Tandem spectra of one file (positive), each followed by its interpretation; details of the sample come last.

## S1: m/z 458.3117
data = [(97.0649, 100, "C6H9O+"), (123.0807, 97), (109.1014, 93, "C8H13+"), (95.0856, 68, "C7H11+"), (121.1014, 65), (99.0442, 65, "C5H7O2+"), (119.0857, 53, "C9H11+"), (123.1171, 51, "C9H15+"), (113.0599, 49, "C6H9O2+"), (111.0806, 41, "C7H11O+"), (69.0702, 41, "C5H9+"), (107.0857, 41, "C8H11+"), (83.0858, 40, "C6H11+"), (101.0598, 38, "C5H9O2+"), (125.0965, 34, "C8H13O+"), (137.0966, 32), (99.0807, 31, "C6H11O+"), (149.1329, 27, "C11H17+"), (115.0756, 25, "C6H11O2+"), (81.0701, 24, "C6H9+"), (155.1069, 24, "C9H15O2+"), (109.0650, 24, "C7H9O+"), (127.0757, 23, "C7H11O2+"), (151.1482, 22, "C11H19+"), (93.0700, 21, "C7H9+"), (111.0442, 19, "C6H7O2+"), (179.1068, 19, "C11H15O2+"), (57.0340, 19, "C3H5O+"), (135.1172, 18, "C10H15+"), (55.0548, 18, "C4H7+"), (133.1016, 18, "C10H13+"), (83.0493, 18, "C5H7O+"), (85.0649, 18, "C5H9O+"), (147.1171, 17, "C11H15+"), (161.1327, 16, "C12H17+"), (139.1123, 16, "C9H15O+")]
-> Ion formula probably C24H44NO7+. RT = 5.1 min

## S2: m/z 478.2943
data = [(306.2793, 100, "C20H36NO+"), (99.0442, 35, "C5H7O2+"), (95.0856, 30, "C7H11+"), (97.0650, 29, "C6H9O+"), (123.0807, 29), (337.2740, 28, "C21H37O3+"), (307.2825, 22), (111.0807, 20, "C7H11O+"), (113.0599, 18, "C6H9O2+"), (121.1015, 17), (109.1015, 16, "C8H13+"), (123.1170, 15, "C9H15+"), (62.0605, 15, "C2H8NO+"), (67.0546, 15, "C5H7+"), (69.0703, 15, "C5H9+"), (99.0806, 14, "C6H11O+"), (73.0652, 13, "C4H9O+"), (55.0548, 13, "C4H7+"), (83.0858, 12, "C6H11+"), (101.0599, 12, "C5H9O2+"), (59.0496, 11, "C3H7O+"), (91.8896, 11), (93.0699, 10, "C7H9+"), (80.9481, 10), (115.0756, 9, "C6H11O2+"), (125.0964, 9, "C8H13O+"), (85.0649, 8, "C5H9O+"), (338.2771, 8), (107.0858, 8, "C8H11+"), (57.0340, 8, "C3H5O+"), (109.0651, 8, "C7H9O+"), (81.0700, 7, "C6H9+"), (193.0840, 7), (71.0494, 6, "C4H7O+"), (170.7904, 6), (157.0860, 6, "C8H13O3+")]
-> C23H45NO7P+; most likely C23H44NO7P as [M+H]+. No structure assigned. This scan alone may not settle the call. RT = 5.1 min

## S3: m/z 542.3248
data = [(104.1071, 100, "C5H14NO+"), (123.0808, 24), (97.0648, 19, "C6H9O+"), (146.9821, 16), (86.0965, 15, "C5H12N+"), (483.2496, 13, "C25H40O7P+ loss of C3H9N"), (113.0600, 9, "C6H9O2+"), (95.0856, 9, "C7H11+"), (109.1015, 9, "C8H13+"), (137.0967, 8), (99.0441, 8, "C5H7O2+"), (111.0806, 8, "C7H11O+"), (123.1171, 8, "C9H15+"), (184.0740, 8, "C5H15NO4P+"), (121.1016, 7), (109.0649, 6, "C7H9O+"), (123.0419, 6), (484.2516, 6), (337.2739, 5, "C21H37O3+"), (81.0699, 5, "C6H9+"), (119.0860, 5, "C9H11+"), (111.0443, 5, "C6H7O2+"), (69.0702, 5, "C5H9+"), (107.0858, 5, "C8H11+"), (139.0758, 5, "C8H11O2+"), (83.0492, 5, "C5H7O+"), (101.0598, 4, "C5H9O2+"), (179.1066, 4, "C11H15O2+"), (105.1107, 4), (159.1171, 4, "C12H15+"), (127.0759, 4, "C7H11O2+"), (193.1228, 4), (139.1124, 4), (67.0546, 4), (542.3236, 4, "C28H49NO7P+ (precursor)"), (149.1328, 4)]
-> Ion formula probably C28H49NO7P+. RT = 5.1 min

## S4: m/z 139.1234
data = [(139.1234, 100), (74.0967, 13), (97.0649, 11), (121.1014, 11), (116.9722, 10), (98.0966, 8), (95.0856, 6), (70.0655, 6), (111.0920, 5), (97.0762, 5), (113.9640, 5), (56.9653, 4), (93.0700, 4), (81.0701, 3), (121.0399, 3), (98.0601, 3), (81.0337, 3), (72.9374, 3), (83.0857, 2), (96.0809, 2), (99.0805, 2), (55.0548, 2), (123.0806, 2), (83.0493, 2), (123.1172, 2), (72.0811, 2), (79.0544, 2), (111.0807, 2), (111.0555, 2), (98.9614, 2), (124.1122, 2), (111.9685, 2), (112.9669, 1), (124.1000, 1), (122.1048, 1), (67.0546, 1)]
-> Ion formula probably C8H15N2+. The call may need more than this one scan. RT = 5.1 min

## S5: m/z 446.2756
data = [(97.0649, 100, "C6H9O+"), (99.0441, 91, "C5H7O2+"), (123.0807, 87), (95.0856, 72, "C7H11+"), (123.1171, 56, "C9H15+"), (121.1014, 52), (109.1013, 52, "C8H13+"), (113.0599, 50, "C6H9O2+"), (83.0856, 44, "C6H11+"), (69.0702, 43, "C5H9+"), (99.0805, 33, "C6H11O+"), (111.0805, 32, "C7H11O+"), (101.0599, 29, "C5H9O2+"), (81.0701, 27, "C6H9+"), (125.0965, 27, "C8H13O+"), (107.0857, 27, "C8H11+"), (141.0915, 27, "C8H13O2+"), (331.1309, 25), (139.1121, 25, "C9H15O+"), (55.0548, 25, "C4H7+"), (137.0966, 24), (115.0755, 22, "C6H11O2+"), (109.0650, 21, "C7H9O+"), (135.1173, 20, "C10H15+"), (137.1329, 18, "C10H17+"), (85.0649, 17, "C5H9O+"), (57.0340, 16, "C3H5O+"), (83.0493, 16, "C5H7O+"), (93.0700, 15, "C7H9+"), (149.1326, 14, "C11H17+"), (155.1069, 14, "C9H15O2+"), (157.0861, 14, "C8H13O3+"), (111.1171, 14, "C8H15+"), (139.0758, 13, "C8H11O2+"), (67.0546, 12, "C5H7+"), (159.1169, 12, "C12H15+")]
-> C22H40NO8+; most likely C22H36O8 as [M+NH4]+. No structure assigned. RT = 5.1 min

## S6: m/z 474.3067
data = [(123.0807, 100), (97.0649, 96, "C6H9O+"), (99.0441, 90, "C5H7O2+"), (109.1014, 73, "C8H13+"), (95.0856, 65, "C7H11+"), (121.1014, 58), (113.0599, 56, "C6H9O2+"), (123.1171, 45, "C9H15+"), (69.0702, 43, "C5H9+"), (111.0806, 40, "C7H11O+"), (83.0857, 34, "C6H11+"), (99.0806, 33, "C6H11O+"), (101.0598, 30, "C5H9O2+"), (125.0965, 28, "C8H13O+"), (135.1172, 28, "C10H15+"), (115.0756, 27, "C6H11O2+"), (107.0857, 25, "C8H11+"), (55.0547, 25, "C4H7+"), (119.0859, 24, "C9H11+"), (109.0650, 22, "C7H9O+"), (137.0965, 21), (157.0860, 19, "C8H13O3+"), (141.0913, 19, "C8H13O2+"), (139.0758, 19, "C8H11O2+"), (57.0340, 18, "C3H5O+"), (149.1327, 18, "C11H17+"), (81.0701, 18, "C6H9+"), (151.1120, 17, "C10H15O+"), (93.0699, 17, "C7H9+"), (139.1121, 16, "C9H15O+"), (67.0546, 16, "C5H7+"), (57.0704, 15, "C4H9+"), (181.1226, 15, "C11H17O2+"), (153.0913, 15, "C9H13O2+"), (331.1305, 14), (59.0496, 14, "C3H7O+")]
-> C24H44NO8+; most likely C24H40O8 as [M+NH4]+. No structure assigned. RT = 5.1 min

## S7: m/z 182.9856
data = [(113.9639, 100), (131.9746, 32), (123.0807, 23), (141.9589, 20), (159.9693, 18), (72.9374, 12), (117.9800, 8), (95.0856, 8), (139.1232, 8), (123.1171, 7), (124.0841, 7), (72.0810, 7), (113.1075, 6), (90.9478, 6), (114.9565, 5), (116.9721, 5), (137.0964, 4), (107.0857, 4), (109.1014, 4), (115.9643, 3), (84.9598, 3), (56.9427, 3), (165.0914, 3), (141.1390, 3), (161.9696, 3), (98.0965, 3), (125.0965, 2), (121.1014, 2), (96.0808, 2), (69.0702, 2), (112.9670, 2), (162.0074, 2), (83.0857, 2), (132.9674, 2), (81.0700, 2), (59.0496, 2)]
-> Likely iron adduct ion: FeC5H7N2O2+. RT = 5.2 min

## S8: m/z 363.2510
data = [(363.2508, 100, "C20H36NaO4+ (precursor)"), (90.9767, 59), (305.2087, 33, "C17H30NaO3+ loss of C3H6O"), (158.9642, 22), (109.1013, 11, "C8H13+"), (69.0703, 11, "C5H9+"), (95.0856, 10, "C7H11+"), (123.0806, 10), (306.2121, 9), (99.0442, 9, "C5H7O2+"), (97.0649, 8, "C6H9O+"), (83.0858, 8, "C6H11+"), (113.0600, 7, "C6H9O2+"), (123.1171, 7, "C9H15+"), (99.0806, 7, "C6H11O+"), (81.0701, 7, "C6H9+"), (137.0964, 7), (226.9522, 6), (59.0497, 6, "C3H7O+"), (119.0857, 5, "C9H11+"), (115.0757, 5, "C6H11O2+"), (91.8884, 5), (97.1013, 5, "C7H13+"), (107.0857, 5, "C8H11+"), (121.1016, 5), (101.0599, 5, "C5H9O2+"), (85.0649, 5, "C5H9O+"), (111.0807, 5, "C7H11O+"), (93.0701, 5, "C7H9+"), (135.1171, 5, "C10H15+"), (55.0549, 4, "C4H7+"), (80.9481, 4), (125.0964, 4, "C8H13O+"), (149.1323, 4, "C11H17+"), (109.0650, 4, "C7H9O+"), (67.0548, 4, "C5H7+")]
-> Ion formula probably C20H36NaO4+. RT = 5.2 min

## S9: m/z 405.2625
data = [(405.2613, 100, "C22H38NaO5+ (precursor)"), (317.2456, 38, "C19H34NaO2+ loss of C3H4O3"), (97.0649, 20, "C6H9O+"), (95.0857, 18, "C7H11+"), (387.2512, 18, "C22H36NaO4+ loss of H2O"), (99.0442, 17, "C5H7O2+"), (109.1014, 15, "C8H13+"), (113.0598, 14, "C6H9O2+"), (123.0808, 13), (69.0702, 13, "C5H9+"), (318.2486, 12), (123.1171, 11, "C9H15+"), (343.2613, 11, "C21H36NaO2+ loss of CH2O3"), (83.0857, 10, "C6H11+"), (121.1014, 9), (55.0548, 8, "C4H7+"), (101.0598, 8, "C5H9O2+"), (99.0805, 8, "C6H11O+"), (125.0964, 8, "C8H13O+"), (81.0701, 7, "C6H9+"), (107.0857, 7, "C8H11+"), (111.0806, 7, "C7H11O+"), (59.0496, 6, "C3H7O+"), (93.0700, 6, "C7H9+"), (97.1013, 5, "C7H13+"), (57.0340, 5, "C3H5O+"), (91.8886, 5), (109.0650, 5, "C7H9O+"), (157.0862, 5, "C8H13O3+"), (137.0965, 5), (135.1171, 5, "C10H15+"), (139.1121, 5, "C9H15O+"), (115.0756, 5, "C6H11O2+"), (123.0419, 5, "C5H8NaO2+"), (388.2533, 4), (149.1329, 4, "C11H17+")]
-> C22H38NaO5+; most likely C22H38O5 as [M+Na]+. No structure assigned. RT = 5.2 min

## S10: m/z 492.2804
data = [(99.0442, 100, "C5H7O2+"), (97.0649, 53, "C6H9O+"), (95.0858, 24, "C7H11+"), (113.0599, 24, "C6H9O2+"), (111.0807, 23, "C7H11O+"), (123.0807, 23), (57.0340, 19, "C3H5O+"), (89.0599, 15, "C4H9O2+"), (101.0599, 15, "C5H9O2+"), (157.0861, 13, "C8H13O3+"), (73.0651, 13, "C4H9O+"), (90.9767, 12), (55.0548, 12, "C4H7+"), (67.0546, 11, "C5H7+"), (115.0756, 10, "C6H11O2+"), (69.0702, 10, "C5H9+"), (71.0494, 9, "C4H7O+"), (123.1173, 9, "C9H15+"), (59.0496, 9, "C3H7O+"), (83.0857, 8, "C6H11+"), (109.1014, 8, "C8H13+"), (107.0857, 8, "C8H11+"), (288.9215, 8), (69.0338, 8, "C4H5O+"), (81.0700, 7, "C6H9+"), (125.0962, 7, "C8H13O+"), (83.0493, 7, "C5H7O+"), (93.0699, 7, "C7H9+"), (75.0443, 7, "C3H7O2+"), (95.0493, 7, "C6H7O+"), (123.0418, 6), (121.1014, 6), (133.0862, 5, "C6H13O3+"), (137.0963, 5), (461.7477, 5), (91.8904, 5)]
-> Ion formula probably C23H42NO10+. This scan alone may not settle the call. RT = 5.2 min

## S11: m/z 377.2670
data = [(377.2664, 100, "C21H38NaO4+ (precursor)"), (319.2242, 41, "C18H32NaO3+ loss of C3H6O"), (109.1014, 20, "C8H13+"), (95.0856, 20, "C7H11+"), (123.0808, 19), (99.0442, 18, "C5H7O2+"), (97.0649, 14, "C6H9O+"), (101.0600, 13, "C5H9O2+"), (73.0651, 10, "C4H9O+"), (69.0702, 10, "C5H9+"), (121.1014, 10), (123.1172, 8, "C9H15+"), (55.0548, 8, "C4H7+"), (115.0756, 7, "C6H11O2+"), (149.1326, 7, "C11H17+"), (135.1172, 7, "C10H15+"), (320.2274, 7), (57.0340, 7, "C3H5O+"), (90.9767, 7), (113.0599, 6, "C6H9O2+"), (137.0965, 6), (263.1625, 6, "C14H24NaO3+"), (67.0546, 6, "C5H7+"), (59.0496, 5, "C3H7O+"), (99.0806, 5, "C6H11O+"), (97.1012, 5, "C7H13+"), (119.0860, 5, "C9H11+"), (125.0965, 5, "C8H13O+"), (111.0806, 5, "C7H11O+"), (81.0701, 5, "C6H9+"), (161.1328, 5, "C12H17+"), (85.0651, 4, "C5H9O+"), (123.0420, 4, "C5H8NaO2+"), (368.2136, 4), (141.0916, 4, "C8H13O2+"), (137.1328, 4, "C10H17+")]
-> Ion formula probably C21H38NaO4+. This scan alone may not settle the call. RT = 5.2 min

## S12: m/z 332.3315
data = [(119.0858, 100, "C9H11+"), (332.3314, 39, "C23H42N+ (precursor)"), (212.2377, 19, "C14H30N+"), (99.0442, 10), (123.1171, 10, "C9H15+"), (120.0892, 9), (58.0656, 7, "C3H8N+"), (95.0857, 6, "C7H11+"), (83.0857, 6, "C6H11+"), (97.0650, 6), (69.0702, 5, "C5H9+"), (109.1014, 5, "C8H13+"), (81.0701, 5, "C6H9+"), (91.0543, 4, "C7H7+"), (115.0756, 4), (123.0805, 4), (213.2413, 3), (101.0599, 3), (157.0861, 3), (55.0547, 3), (97.1013, 3), (85.0649, 2), (113.0598, 2), (67.0546, 2), (59.0497, 2), (121.1015, 2), (57.0704, 2), (117.0700, 2), (163.1481, 2), (99.0804, 2), (149.0600, 2), (107.0856, 2), (57.0340, 2), (91.8892, 1), (149.1326, 1), (109.0650, 1)]
-> Tentatively dodecyl-[(4-ethylphenyl)methyl]-dimethylazanium, CCCCCCCCCCCC[N+](C)(C)Cc1ccc(CC)cc1 or a related isomer (C23H42N, [M]+). RT = 5.2 min.
Chance of each structure for C23H42N [M]+: dodecyl-[(4-ethylphenyl)methyl]-dimethylazanium, CCCCCCCCCCCC[N+](C)(C)Cc1ccc(CC)cc1 0.68 | none of these 0.32

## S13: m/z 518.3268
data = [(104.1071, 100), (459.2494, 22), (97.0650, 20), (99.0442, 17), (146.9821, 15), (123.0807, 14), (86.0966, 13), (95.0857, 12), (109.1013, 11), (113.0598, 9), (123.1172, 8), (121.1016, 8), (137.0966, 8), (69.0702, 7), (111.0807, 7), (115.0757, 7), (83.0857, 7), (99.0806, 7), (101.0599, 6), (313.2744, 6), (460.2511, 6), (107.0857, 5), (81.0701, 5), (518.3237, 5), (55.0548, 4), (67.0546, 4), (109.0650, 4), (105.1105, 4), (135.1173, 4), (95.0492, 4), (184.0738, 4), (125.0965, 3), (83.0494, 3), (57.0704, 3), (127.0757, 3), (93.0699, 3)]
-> Candidate ion formulas, none certain: C33H44NO4+ (88% of fragment height). Under C33H44NO4+: fragment formulas: 313.2744 C19H37O3+, 123.1172 C9H15+, 115.0757 C6H11O2+, 113.0598 C6H9O2+, 111.0807 C7H11O+, 109.1013 C8H13+, 107.0857 C8H11+, 104.1071 C5H14NO+, 101.0599 C5H9O2+, 99.0806 C6H11O+, 99.0442 C5H7O2+, 97.0650 C6H9O+, 95.0857 C7H11+, 86.0966 C5H12N+, 83.0857 C6H11+, 81.0701 C6H9+, 69.0702 C5H9+, 55.0548 C4H7+. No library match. RT = 5.3 min

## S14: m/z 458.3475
data = [(109.1014, 100, "C8H13+"), (123.0808, 70), (95.0856, 64, "C7H11+"), (97.0649, 58, "C6H9O+"), (123.1171, 53, "C9H15+"), (121.1014, 51), (69.0703, 48, "C5H9+"), (83.0857, 48, "C6H11+"), (119.0859, 39, "C9H11+"), (113.0600, 38, "C6H9O2+"), (107.0858, 35, "C8H11+"), (125.0965, 34, "C8H13O+"), (99.0441, 34, "C5H7O2+"), (151.1485, 33, "C11H19+"), (99.0805, 28, "C6H11O+"), (81.0701, 28, "C6H9+"), (137.0966, 26), (153.0916, 25, "C9H13O2+"), (101.0599, 25, "C5H9O2+"), (149.1330, 25, "C11H17+"), (111.1171, 24, "C8H15+"), (97.1013, 23, "C7H13+"), (171.1018, 22, "C9H15O3+"), (377.3055, 21, "C24H41O3+ loss of CH7NO3"), (135.1172, 20, "C10H15+"), (115.0756, 20, "C6H11O2+"), (133.1016, 19, "C10H13+"), (143.1072, 18, "C8H15O2+"), (111.0808, 18, "C7H11O+"), (109.0651, 18, "C7H9O+"), (55.0548, 17, "C4H7+"), (127.0757, 16, "C7H11O2+"), (405.2995, 16, "C25H41O4+ loss of 2 H2O + NH3"), (135.0809, 16, "C9H11O+"), (137.1332, 15, "C10H17+"), (147.1171, 15, "C11H15+")]
-> C25H48NO6+; most likely C25H44O6 as [M+NH4]+. No structure assigned. RT = 5.4 min

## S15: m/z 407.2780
data = [(407.2772, 100, "C22H40NaO5+ (precursor)"), (123.0807, 43), (389.2652, 31, "C22H38NaO4+ loss of H2O"), (121.1013, 24), (95.0856, 24, "C7H11+"), (109.1014, 23, "C8H13+"), (319.2609, 22, "C19H36NaO2+ loss of C3H4O3"), (341.2064, 21), (90.9767, 20), (123.0420, 20, "C5H8NaO2+"), (97.0650, 20, "C6H9O+"), (137.0965, 17), (99.0441, 15, "C5H7O2+"), (123.1173, 14, "C9H15+"), (107.0856, 14, "C8H11+"), (69.0703, 13, "C5H9+"), (349.2720, 13, "C20H38NaO3+ loss of C2H2O2"), (81.0700, 13, "C6H9+"), (119.0858, 13, "C9H11+"), (67.0546, 12, "C5H7+"), (83.0859, 12, "C6H11+"), (291.2292, 11, "C17H32NaO2+"), (139.0758, 10, "C8H11O2+"), (177.1278, 9, "C12H17O+"), (390.2715, 8), (93.0700, 8, "C7H9+"), (318.1639, 7), (101.0598, 7, "C5H9O2+"), (135.1173, 6, "C10H15+"), (179.1067, 6, "C11H15O2+"), (91.8904, 6), (99.0806, 6, "C6H11O+"), (107.1235, 6), (161.9491, 6), (111.0809, 6, "C7H11O+"), (141.0912, 6, "C8H13O2+")]
-> C22H40NaO5+; most likely C22H40O5 as [M+Na]+. No structure assigned. RT = 5.4 min

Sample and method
Sample origin: Mus musculus
Acquired on: Q Exactive
Material: feces
Treatment: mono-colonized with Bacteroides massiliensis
Dataset: Mono-Colonized GF Reporter Mice
Keywords: Germ-free, Mouse
